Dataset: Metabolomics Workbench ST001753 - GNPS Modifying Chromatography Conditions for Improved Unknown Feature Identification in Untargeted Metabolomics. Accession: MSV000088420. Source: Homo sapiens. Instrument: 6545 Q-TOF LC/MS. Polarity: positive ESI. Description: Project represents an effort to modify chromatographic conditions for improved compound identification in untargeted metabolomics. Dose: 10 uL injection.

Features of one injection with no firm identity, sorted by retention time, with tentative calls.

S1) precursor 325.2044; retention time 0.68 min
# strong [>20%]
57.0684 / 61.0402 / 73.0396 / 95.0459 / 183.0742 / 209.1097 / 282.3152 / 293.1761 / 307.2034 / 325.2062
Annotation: Mass differences fit CH4O to 293.1761. Small ions: 73.0396 C2H5N2O+. No confident formula. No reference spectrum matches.

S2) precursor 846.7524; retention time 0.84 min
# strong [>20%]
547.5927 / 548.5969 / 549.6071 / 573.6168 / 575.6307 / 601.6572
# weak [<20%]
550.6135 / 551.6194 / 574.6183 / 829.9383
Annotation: The ion is C53H100NO6+. This scan alone may not settle the call.

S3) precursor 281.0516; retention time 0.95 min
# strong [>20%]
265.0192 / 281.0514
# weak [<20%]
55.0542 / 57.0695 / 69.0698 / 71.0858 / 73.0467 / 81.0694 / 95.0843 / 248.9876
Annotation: Small ions: 71.0858 C5H11+, 69.0698 C5H9+, 57.0695 C4H9+, 55.0542 C4H7+. No confident formula. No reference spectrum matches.

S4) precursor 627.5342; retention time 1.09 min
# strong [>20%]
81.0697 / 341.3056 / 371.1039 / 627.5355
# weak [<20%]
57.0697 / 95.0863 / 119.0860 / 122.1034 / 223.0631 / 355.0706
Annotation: Small ions: 119.0860 C9H11+, 95.0863 C7H11+, 81.0697 C6H9+, 57.0697 C4H9+. No confident formula. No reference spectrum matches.

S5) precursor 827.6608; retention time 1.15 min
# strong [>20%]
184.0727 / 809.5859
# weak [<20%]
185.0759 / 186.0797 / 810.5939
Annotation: Tentative composition C47H90N2O7P+. What was isolated is the M+2 isotope of that ion.

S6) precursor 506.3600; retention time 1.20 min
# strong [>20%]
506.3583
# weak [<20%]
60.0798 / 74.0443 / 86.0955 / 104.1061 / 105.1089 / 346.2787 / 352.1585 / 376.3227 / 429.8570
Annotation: C26H53NO6P+; most likely C26H52NO6P as [M+H]+. No structure assigned.

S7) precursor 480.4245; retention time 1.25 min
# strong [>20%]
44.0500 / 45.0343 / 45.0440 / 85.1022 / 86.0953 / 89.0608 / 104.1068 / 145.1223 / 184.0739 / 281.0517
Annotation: Small ions: 104.1068 C5H14NO+, 89.0608 C4H9O2+, 86.0953 C5H12N+, 85.1022 C6H13+, 45.0343 C2H5O+, 44.0500 C2H6N+. No confident formula. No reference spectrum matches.

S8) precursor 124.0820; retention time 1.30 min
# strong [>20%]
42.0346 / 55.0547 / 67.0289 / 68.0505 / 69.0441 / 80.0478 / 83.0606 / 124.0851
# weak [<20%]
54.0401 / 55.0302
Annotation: No confident formula. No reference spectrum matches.
